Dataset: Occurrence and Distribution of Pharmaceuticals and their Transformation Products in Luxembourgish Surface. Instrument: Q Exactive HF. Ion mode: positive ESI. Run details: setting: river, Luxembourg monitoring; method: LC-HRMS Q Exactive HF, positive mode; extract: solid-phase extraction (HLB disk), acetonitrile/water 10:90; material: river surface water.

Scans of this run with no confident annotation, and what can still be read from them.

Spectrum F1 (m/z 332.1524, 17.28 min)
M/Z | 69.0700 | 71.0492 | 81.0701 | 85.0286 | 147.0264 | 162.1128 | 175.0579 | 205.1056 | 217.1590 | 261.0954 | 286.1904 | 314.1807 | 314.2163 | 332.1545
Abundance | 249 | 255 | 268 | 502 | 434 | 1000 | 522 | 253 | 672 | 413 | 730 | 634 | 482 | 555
ann | C5H9+ | C4H7O+ | C6H9+ | C4H5O2+ | C9H7S+ loss of C6H19NO5 | C7H16NO3+ loss of C8H10O2S | C11H11S+ loss of C4H15NO5 | C13H17S+ loss of C2H9NO5 | - | C15H17O2S+ loss of H9NO3 | - | - | - | C15H26NO5S+ precursor
Best ion formula, uncertain: C15H26NO5S+.

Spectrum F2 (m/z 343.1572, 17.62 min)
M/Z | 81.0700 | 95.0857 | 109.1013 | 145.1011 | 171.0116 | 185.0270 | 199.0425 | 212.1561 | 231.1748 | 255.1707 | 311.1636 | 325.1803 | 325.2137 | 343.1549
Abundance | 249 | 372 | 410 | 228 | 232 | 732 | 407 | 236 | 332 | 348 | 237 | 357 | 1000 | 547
ann | C6H9+ | C7H11+ | C8H13+ | C11H13+ loss of C6H14O5S | C7H7O3S+ loss of C10H20O2 | C8H9O3S+ loss of C9H18O2 | C9H11O3S+ loss of C8H16O2 | C16H20+• | C16H23O+ loss of CH4O4S | - | - | - | - | C17H27O5S+ precursor
Ion C17H27O5S+, likely [M+H]+ of C17H26O5S; structure open.

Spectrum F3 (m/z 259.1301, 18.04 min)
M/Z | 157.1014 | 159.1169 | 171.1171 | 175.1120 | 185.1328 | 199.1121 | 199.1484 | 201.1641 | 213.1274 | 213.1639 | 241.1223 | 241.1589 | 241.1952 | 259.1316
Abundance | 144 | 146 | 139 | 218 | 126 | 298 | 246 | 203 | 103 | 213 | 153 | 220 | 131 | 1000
By mass alone: 159.1169 C12H15+.

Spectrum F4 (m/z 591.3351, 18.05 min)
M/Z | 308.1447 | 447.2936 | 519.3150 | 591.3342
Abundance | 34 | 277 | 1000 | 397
ann | - | C21H44NaO8+ loss of C6H8O4 | C24H48NaO10+ loss of C3H4O2 | C27H52NaO12+ precursor
Best ion formula, uncertain: C27H52NaO12+.

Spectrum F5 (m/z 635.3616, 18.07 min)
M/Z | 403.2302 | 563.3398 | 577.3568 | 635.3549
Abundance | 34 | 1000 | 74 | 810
ann | - | C26H52NaO11+ loss of C3H4O2 | C27H54NaO11+ loss of C2H2O2 | C29H56NaO13+ precursor
Best ion formula, uncertain: C29H56NaO13+.
Candidates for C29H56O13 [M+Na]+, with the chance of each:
  CCCCCCCC(=O)OCCOCCOCCOCCOCCOCCOCCOCCOCCOCCC(=O)O: 40%
  CCCCC(CC)C(=O)OCCOCCOCCOCCOCCOCCOCCOCCOCCOCCC(=O)O: 10%
  CCCCCCCCC(=O)OCCOCCOCCOCCOCCOCCOCCOCCOCCOCC(=O)O: 7%
  C=CC(=O)OCCOCCOCCOCCOCCOCCOCCOCCOCCOCCOCCOCCCC: 3%
  something else: 40%

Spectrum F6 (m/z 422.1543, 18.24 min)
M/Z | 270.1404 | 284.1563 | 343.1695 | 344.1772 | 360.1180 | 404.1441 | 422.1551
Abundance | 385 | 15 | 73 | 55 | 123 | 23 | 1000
ann | C16H17FN3+ loss of C4H8O4S | - | C19H22FN3O2+• | C19H23FN3O2+ loss of CH2O2S | C18H19FN3O2S+ loss of C2H6O2 | C20H23FN3O3S+ loss of H2O | C20H25FN3O4S+ precursor
Ion C20H25FN3O4S+, likely [M+H]+ of C20H24FN3O4S; structure open.
Candidates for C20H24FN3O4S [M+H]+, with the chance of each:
  CC(C)c1nc(N(C)S(C)(=O)=O)nc(-c2ccc(F)cc2)c1C=CC1OCCO1: 24%
  CCOC(=O)C=Cc1c(-c2ccc(F)cc2)nc(N(C)S(C)(=O)=O)nc1C(C)C: 19%
  something else: 57%

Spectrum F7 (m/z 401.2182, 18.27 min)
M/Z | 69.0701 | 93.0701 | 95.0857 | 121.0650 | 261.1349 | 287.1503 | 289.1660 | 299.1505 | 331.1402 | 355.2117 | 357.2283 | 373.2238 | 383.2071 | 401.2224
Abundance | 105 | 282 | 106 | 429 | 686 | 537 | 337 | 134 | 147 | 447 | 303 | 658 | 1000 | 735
Losses from the precursor: H2O to 383.2071, CO to 373.2238, CO2 to 357.2283. Formula candidates: C21H29N4O4+, score 0.86; C21H37O3S2+, score 0.11. Top candidate: [M+H]+ of C21H28N4O4. If C21H29N4O4+: assigned ions: 383.2071 C21H27N4O3+, 373.2238 C20H29N4O3+, 357.2283 C20H29N4O2+, 331.1402 C16H19N4O4+, 299.1505 C16H19N4O2+, 289.1660 C15H21N4O2+, 287.1503 C15H19N4O2+, 261.1349 C13H17N4O2+, 121.0650 C8H9O+, 95.0857 C7H11+, 93.0701 C7H9+, 69.0701 C5H9+.

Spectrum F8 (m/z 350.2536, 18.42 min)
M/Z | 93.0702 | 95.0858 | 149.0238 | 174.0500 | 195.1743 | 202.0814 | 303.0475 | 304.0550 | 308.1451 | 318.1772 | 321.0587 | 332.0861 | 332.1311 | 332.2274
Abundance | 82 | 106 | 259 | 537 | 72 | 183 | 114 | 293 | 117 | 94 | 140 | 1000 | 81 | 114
By mass alone: 95.0858 C7H11+, 93.0702 C7H9+.

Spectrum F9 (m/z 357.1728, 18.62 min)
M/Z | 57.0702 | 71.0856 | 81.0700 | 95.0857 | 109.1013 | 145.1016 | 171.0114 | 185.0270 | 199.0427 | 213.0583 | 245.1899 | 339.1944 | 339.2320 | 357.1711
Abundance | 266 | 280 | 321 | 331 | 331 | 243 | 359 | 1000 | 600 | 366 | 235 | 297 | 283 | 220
ann | C4H9+ | C5H11+ | C6H9+ | C7H11+ | C8H13+ | C11H13+ | C7H7O3S+ loss of C11H22O2 | C8H9O3S+ loss of C10H20O2 | C9H11O3S+ loss of C9H18O2 | C10H13O3S+ loss of C8H16O2 | C17H25O+ loss of CH4O4S | - | - | C18H29O5S+ precursor
Best ion formula, uncertain: C18H29O5S+.

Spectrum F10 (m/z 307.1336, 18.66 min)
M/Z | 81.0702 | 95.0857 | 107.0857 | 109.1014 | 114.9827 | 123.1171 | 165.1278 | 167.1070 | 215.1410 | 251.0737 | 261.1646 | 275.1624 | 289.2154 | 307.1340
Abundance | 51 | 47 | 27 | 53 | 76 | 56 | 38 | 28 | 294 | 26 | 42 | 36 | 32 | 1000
By mass alone: 165.1278 C11H17O+, 123.1171 C9H15+, 109.1014 C8H13+, 107.0857 C8H11+, 95.0857 C7H11+, 81.0702 C6H9+.

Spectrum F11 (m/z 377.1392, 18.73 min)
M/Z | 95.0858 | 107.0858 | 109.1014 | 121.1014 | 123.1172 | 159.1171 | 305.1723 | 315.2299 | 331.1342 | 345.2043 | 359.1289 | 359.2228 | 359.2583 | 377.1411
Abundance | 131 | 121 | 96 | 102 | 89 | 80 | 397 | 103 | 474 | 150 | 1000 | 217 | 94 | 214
Losses from the precursor: H2O to 359.1289, CH2O2 to 331.1342. By mass alone: 159.1171 C12H15+, 123.1172 C9H15+, 121.1014 C9H13+, 109.1014 C8H13+, 107.0858 C8H11+, 95.0858 C7H11+.

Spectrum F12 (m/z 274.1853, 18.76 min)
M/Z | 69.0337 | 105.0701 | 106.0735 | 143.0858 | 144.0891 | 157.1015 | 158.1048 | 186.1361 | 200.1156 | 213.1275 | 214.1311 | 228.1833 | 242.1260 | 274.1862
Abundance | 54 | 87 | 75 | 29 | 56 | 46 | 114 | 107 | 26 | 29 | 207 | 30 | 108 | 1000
By mass alone: 69.0337 C4H5O+.

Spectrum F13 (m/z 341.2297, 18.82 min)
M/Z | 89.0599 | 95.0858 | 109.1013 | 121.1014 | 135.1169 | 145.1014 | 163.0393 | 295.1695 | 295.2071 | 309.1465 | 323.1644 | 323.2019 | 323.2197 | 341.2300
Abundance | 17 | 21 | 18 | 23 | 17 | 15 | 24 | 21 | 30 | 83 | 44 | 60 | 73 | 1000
Losses from the precursor: H2O to 323.2197. By mass alone: 145.1014 C11H13+, 135.1169 C10H15+, 121.1014 C9H13+, 109.1013 C8H13+, 95.0858 C7H11+, 89.0599 C4H9O2+.

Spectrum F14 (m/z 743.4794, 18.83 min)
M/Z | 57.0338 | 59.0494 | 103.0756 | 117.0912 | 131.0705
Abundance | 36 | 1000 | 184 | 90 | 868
Formula candidates: C36H71O15+, score 0.72; C37H67N4O11+, score 0.08. Top candidate: [M+H]+ of C36H70O15. If C36H71O15+: peaks explained: 131.0705 C6H11O3+, 117.0912 C6H13O2+, 103.0756 C5H11O2+, 59.0494 C3H7O+.

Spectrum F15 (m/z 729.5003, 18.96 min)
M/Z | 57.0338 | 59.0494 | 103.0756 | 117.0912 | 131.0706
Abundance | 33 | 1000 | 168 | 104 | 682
ann | - | C3H7O+ | C5H11O2+ | C6H13O2+ | C6H11O3+
Best ion formula, uncertain: C36H73O14+. Another ion of the same compound would help confirm this.
